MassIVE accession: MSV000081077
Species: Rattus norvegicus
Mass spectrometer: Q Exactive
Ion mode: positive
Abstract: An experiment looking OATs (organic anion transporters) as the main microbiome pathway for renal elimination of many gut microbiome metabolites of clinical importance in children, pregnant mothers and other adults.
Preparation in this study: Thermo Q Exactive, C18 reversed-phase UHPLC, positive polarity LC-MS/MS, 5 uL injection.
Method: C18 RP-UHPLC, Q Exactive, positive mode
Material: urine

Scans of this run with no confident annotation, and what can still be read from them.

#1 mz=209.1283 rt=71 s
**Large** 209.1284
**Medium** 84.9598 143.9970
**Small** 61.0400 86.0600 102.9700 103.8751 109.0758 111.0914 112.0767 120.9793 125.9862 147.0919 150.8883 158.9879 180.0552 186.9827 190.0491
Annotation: Tentative composition C11H17N2O2+. This spectrum alone may not be enough to confirm it.

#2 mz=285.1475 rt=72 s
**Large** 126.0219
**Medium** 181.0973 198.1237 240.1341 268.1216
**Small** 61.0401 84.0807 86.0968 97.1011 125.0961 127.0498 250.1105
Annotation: Tentative composition C10H25N2O5S+. (p = 0.63).
Fragment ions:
- 125.0961: C8H13O+ loss of C2H12N2O4S
- 126.0219: C2H8NO3S+ loss of C8H17NO2
- 181.0973: C9H13N2O2+ loss of CH12O3S
- 268.1216: C10H22NO5S+ loss of NH3

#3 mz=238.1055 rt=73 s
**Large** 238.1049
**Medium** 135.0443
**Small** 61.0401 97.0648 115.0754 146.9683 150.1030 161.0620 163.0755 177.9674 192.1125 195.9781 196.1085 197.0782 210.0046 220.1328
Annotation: Composition C10H17NNaO4+; not identified further. This ion alone may not settle the call.

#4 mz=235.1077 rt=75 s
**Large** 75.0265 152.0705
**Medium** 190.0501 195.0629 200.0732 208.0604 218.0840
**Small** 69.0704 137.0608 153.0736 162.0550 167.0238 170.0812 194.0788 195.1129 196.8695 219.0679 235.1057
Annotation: C12H15N2O3+; most likely C12H14N2O3 as [M+H]+. No structure assigned. Some main peaks are unassigned, so the spectrum may be mixed.

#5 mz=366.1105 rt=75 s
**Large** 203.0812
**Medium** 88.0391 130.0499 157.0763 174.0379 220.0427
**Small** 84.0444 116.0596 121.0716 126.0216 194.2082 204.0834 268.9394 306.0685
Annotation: Tentative composition C16H20N3O5S+. (p = 0.66).
Chance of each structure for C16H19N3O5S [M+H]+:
- 17% CC(=O)NC(CSC(c1c[nH]c2ccccc12)C(N)C(=O)O)C(=O)O (in silico)
- 83% none of these
Fragment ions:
- 84.0444: C4H6NO+
- 88.0391: C3H6NO2+
- 126.0216: C2H8NO3S+
- 130.0499: C5H8NO3+
- 157.0763: C10H9N2+
- 174.0379: C10H8NS+ loss of C6H12N2O5
- 203.0812: C11H11N2O2+ loss of C5H9NO3S
- 220.0427: C11H10NO2S+ loss of C5H10N2O3

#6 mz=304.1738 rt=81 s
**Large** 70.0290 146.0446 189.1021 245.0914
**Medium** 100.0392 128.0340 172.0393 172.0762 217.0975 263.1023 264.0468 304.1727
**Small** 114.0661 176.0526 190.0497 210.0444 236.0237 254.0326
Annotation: By mass alone: 128.0340 C5H6NO3+, 100.0392 C4H6NO2+, 70.0290 C3H4NO+. Formula: undetermined. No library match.

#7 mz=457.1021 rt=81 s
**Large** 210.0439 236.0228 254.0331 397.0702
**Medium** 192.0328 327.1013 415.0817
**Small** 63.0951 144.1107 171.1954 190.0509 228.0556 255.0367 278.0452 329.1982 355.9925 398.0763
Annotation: Ranked ion formulas (unconfirmed): C17H21N4O9S+, score 0.20. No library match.

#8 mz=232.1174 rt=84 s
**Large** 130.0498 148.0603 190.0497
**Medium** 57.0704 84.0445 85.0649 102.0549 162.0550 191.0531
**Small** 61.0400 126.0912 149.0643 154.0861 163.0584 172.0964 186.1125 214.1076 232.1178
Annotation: C10H18NO5+; most likely C10H17NO5 as [M+H]+. No structure assigned. Class: Carboxylic acids and derivatives. (p = 0.99).
Fragment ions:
- 57.0704: C4H9+ loss of C6H9NO5
- 84.0445: C4H6NO+ loss of C6H12O4
- 85.0649: C5H9O+ loss of C5H9NO4
- 102.0549: C4H8NO2+ loss of C6H10O3
- 126.0912: C7H12NO+ loss of C3H6O4
- 130.0498: C5H8NO3+ loss of C5H10O2
- 148.0603: C5H10NO4+ loss of C5H8O
- 154.0861: C8H12NO2+ loss of C2H6O3
- 162.0550: C9H8NO2+ loss of CH10O3
- 172.0964: C8H14NO3+ loss of C2H4O2
- 186.1125: C9H16NO3+ loss of CH2O2
- 232.1178: C10H18NO5+ precursor

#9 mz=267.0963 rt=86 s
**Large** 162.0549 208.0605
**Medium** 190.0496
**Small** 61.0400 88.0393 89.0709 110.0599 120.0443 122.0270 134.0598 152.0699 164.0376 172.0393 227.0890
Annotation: [M+H]+ of C12H14N2O5; a weak lead is 2-acetamido-4-(2-amino-3-hydroxyphenyl)-4-oxobutanoic acid, CC(=O)NC(CC(=O)c1cccc(O)c1N)C(=O)O or something close to it. Class: Carboxylic acids and derivatives. (p = 0.59).
Chance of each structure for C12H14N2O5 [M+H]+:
- 43% 2-acetamido-4-(2-amino-3-hydroxyphenyl)-4-oxobutanoic acid, CC(=O)NC(CC(=O)c1cccc(O)c1N)C(=O)O
- 4% CC(=O)NC(CC(=O)c1cc(O)ccc1N)C(=O)O (in silico)
- 53% none of these
Fragment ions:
- 89.0709: C3H9N2O+ loss of C9H6O4
- 110.0599: C6H8NO+ loss of C6H7NO4
- 120.0443: C7H6NO+ loss of C5H9NO4
- 134.0598: C8H8NO+ loss of C4H7NO4
- 162.0549: C9H8NO2+ loss of C3H7NO3
- 172.0393: C10H6NO2+ loss of C2H9NO3
- 190.0496: C10H8NO3+ loss of C2H7NO2
- 208.0605: C10H10NO4+ loss of C2H5NO

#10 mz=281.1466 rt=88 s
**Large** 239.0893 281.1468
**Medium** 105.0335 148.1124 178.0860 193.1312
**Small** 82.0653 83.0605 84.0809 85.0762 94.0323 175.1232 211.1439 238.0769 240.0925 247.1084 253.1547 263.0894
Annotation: C12H22N2NaO4+; most likely C12H22N2O4 as [M+Na]+. No structure assigned. Class: Carboxylic acids and derivatives. This ion alone may not settle the call. (p = 0.91).
Fragment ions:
- 82.0653: C5H8N+ loss of C7H14NNaO4
- 83.0605: C4H7N2+ loss of C8H15NaO4
- 84.0809: C5H10N+ loss of C7H12NNaO4
- 85.0762: C4H9N2+ loss of C8H13NaO4
- 105.0335: C7H5O+ loss of C5H17N2NaO3
- 148.1124: C10H14N+ loss of C2H8NNaO4
- 175.1232: C11H15N2+ loss of CH7NaO4
- 178.0860: C10H12NO2+ loss of C2H10NNaO2
- 193.1312: C9H18N2NaO+ loss of C3H4O3
- 211.1439: C11H19N2O2+ loss of CH3NaO2
- 281.1468: C12H22N2NaO4+ precursor

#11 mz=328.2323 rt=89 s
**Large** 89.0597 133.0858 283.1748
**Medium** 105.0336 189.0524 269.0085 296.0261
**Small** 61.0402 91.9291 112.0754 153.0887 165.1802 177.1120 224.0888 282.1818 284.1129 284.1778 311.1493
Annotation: Tentatively CCOCCOCCOCCOCCOCCOCCO (C14H30O7, [M+NH4]+). Class: Organooxygen compounds. This scan alone may not settle the call. (p = 0.56).
Chance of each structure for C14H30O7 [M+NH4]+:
- 56% CCOCCOCCOCCOCCOCCOCCO
- 44% none of these
Fragment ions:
- 89.0597: C4H9O2+
- 105.0336: C7H5O+
- 133.0858: C6H13O3+ loss of C8H21NO4
- 177.1120: C8H17O4+ loss of C6H17NO3
- 283.1748: C12H27O7+ loss of C2H7N

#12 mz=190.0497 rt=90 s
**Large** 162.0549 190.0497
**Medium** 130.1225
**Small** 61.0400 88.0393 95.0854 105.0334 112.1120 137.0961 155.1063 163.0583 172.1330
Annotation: Tentatively Kynurenic acid, O=C(O)c1cc(=O)c2ccccc2[nH]1 (C10H7NO3, [M+H]+). Class: Quinolines and derivatives. (p = 0.59).
Chance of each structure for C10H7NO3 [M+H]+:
- 59% Kynurenic acid, O=C(O)c1cc(=O)c2ccccc2[nH]1
- 10% 8-hydroxy-2-quinolinecarboxylic acid, O=C(O)c1ccc2cccc(O)c2n1
- 31% none of these
Fragment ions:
- 105.0334: C7H5O+ loss of C3H3NO2
- 162.0549: C9H8NO2+ loss of CO
- 190.0497: C10H8NO3+ precursor

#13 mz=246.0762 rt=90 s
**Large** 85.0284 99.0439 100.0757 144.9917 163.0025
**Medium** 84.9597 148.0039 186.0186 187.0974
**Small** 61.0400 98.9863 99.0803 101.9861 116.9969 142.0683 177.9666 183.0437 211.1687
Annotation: Composition C8H17NNaO4S+; not identified further. This ion alone may not settle the call. (p = 0.98).
Fragment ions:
- 85.0284: C4H5O2+ loss of C4H12NNaO2S
- 99.0439: C5H7O2+ loss of C3H10NNaO2S
- 99.0803: C6H11O+ loss of C2H6NNaO3S
- 100.0757: C5H10NO+ loss of C3H7NaO3S
- 142.0683: C7H12NS+ loss of CH5NaO4
- 148.0039: C2H7NNaO3S+ loss of C6H10O
- 186.0186: C5H9NNaO3S+ loss of C3H8O

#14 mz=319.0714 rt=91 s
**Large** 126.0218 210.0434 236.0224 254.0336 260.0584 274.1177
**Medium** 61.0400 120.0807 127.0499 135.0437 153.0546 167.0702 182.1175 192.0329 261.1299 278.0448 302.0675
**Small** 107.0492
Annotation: By mass alone: 127.0499 C5H7N2O2+. Ranked ion formulas (unconfirmed): C18H11N2O4+, score 0.23. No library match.

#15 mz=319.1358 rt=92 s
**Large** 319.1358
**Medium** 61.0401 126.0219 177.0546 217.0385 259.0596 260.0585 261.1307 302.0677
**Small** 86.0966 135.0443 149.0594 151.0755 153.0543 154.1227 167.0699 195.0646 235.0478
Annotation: By mass alone: 86.0966 C5H12N+. Formula: undetermined. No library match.

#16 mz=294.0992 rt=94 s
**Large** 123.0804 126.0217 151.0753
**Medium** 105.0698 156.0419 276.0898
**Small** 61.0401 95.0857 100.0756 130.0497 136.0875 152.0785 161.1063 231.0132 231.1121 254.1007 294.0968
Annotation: Precursor loses H2O to 276.0898. By mass alone: 130.0497 C5H8NO3+, 105.0698 C8H9+, 95.0857 C7H11+. Formula: undetermined. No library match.

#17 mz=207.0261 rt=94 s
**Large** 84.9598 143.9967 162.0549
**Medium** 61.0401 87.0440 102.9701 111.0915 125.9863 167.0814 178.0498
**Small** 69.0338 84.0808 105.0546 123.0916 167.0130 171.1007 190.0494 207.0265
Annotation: By mass alone: 87.0440 C4H7O2+. Formula: undetermined. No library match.

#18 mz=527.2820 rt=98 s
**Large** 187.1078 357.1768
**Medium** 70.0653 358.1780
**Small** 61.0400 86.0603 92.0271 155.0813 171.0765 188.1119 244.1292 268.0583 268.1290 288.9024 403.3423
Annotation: C23H39N6O8+; most likely C23H38N6O8 as [M+H]+. No structure assigned. (p = 0.83).
Fragment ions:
- 70.0653: C4H8N+
- 86.0603: C4H8NO+
- 155.0813: C7H11N2O2+
- 171.0765: C7H11N2O3+
- 187.1078: C8H15N2O3+
- 244.1292: C10H18N3O4+
- 357.1768: C15H25N4O6+ loss of C8H14N2O2

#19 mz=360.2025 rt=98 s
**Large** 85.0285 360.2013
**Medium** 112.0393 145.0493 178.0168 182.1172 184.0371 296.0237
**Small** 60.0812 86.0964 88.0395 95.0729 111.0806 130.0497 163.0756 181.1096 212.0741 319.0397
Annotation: By mass alone: 130.0497 C5H8NO3+, 112.0393 C5H6NO2+, 111.0806 C7H11O+, 88.0395 C3H6NO2+, 86.0964 C5H12N+, 85.0285 C4H5O2+, 60.0812 C3H10N+. Formula: undetermined. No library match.

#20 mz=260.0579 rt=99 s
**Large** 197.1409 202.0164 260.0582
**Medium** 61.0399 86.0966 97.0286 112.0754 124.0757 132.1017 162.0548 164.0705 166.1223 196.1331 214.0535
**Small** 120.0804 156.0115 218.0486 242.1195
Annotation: Precursor loses CH2O2 to 214.0535. By mass alone: 120.0804 C8H10N+, 97.0286 C5H5O2+, 86.0966 C5H12N+. Formula: undetermined. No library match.

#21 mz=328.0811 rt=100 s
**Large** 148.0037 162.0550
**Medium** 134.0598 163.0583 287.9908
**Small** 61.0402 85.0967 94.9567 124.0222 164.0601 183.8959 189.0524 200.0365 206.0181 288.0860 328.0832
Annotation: Tentative composition C17H14NO6+. (p = 0.74).
Fragment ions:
- 134.0598: C8H8NO+ loss of C9H6O5
- 162.0550: C9H8NO2+ loss of C8H6O4
- 328.0832: C17H14NO6+ precursor

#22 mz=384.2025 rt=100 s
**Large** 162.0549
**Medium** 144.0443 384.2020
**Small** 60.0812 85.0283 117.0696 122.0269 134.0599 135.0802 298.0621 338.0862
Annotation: By mass alone: 85.0283 C4H5O2+. Ranked ion formulas (unconfirmed): C20H34NO2S2+, score 0.30. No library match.

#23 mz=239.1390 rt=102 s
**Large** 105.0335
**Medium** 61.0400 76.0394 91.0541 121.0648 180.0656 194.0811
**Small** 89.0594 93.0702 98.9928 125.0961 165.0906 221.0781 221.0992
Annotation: C12H19N2O3+; most likely C12H15NO3 as [M+NH4]+. No structure assigned. (p = 0.86).
Fragment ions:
- 76.0394: C2H6NO2+ loss of C10H13NO
- 91.0541: C7H7+ loss of C5H12N2O3
- 105.0335: C7H5O+ loss of C5H14N2O2
- 121.0648: C8H9O+ loss of C4H10N2O2
- 125.0961: C8H13O+ loss of C4H6N2O2
- 165.0906: C10H13O2+ loss of C2H6N2O
- 180.0656: C9H10NO3+ loss of C3H9N
- 194.0811: C10H12NO3+ loss of C2H7N

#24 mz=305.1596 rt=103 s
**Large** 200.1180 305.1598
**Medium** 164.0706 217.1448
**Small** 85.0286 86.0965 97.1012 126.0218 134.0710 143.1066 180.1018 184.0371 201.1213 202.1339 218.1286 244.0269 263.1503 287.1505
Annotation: Precursor loses H2O to 287.1505, C2H2O to 263.1503. Ranked ion formulas (unconfirmed): C15H21N4O3+, score 0.70. If right, neutral C15H20N4O3, [M+H]+. If C15H21N4O3+: peaks explained: 287.1505 C15H19N4O2+, 263.1503 C13H19N4O2+, 218.1286 C12H16N3O+, 217.1448 C12H17N4+, 202.1339 C12H16N3+, 200.1180 C12H14N3+, 180.1018 C10H14NO2+, 164.0706 C9H10NO2+, 143.1066 C8H15O2+, 134.0710 C7H8N3+, 97.1012 C7H13+, 86.0965 C5H12N+, 85.0286 C4H5O2+. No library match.

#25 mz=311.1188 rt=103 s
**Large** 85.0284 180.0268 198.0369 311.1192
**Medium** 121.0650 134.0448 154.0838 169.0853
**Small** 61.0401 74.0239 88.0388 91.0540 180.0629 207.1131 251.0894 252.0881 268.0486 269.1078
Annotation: By mass alone: 121.0650 C8H9O+, 91.0540 C7H7+, 88.0388 C3H6NO2+, 85.0284 C4H5O2+, 74.0239 C2H4NO2+. Formula: undetermined. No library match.
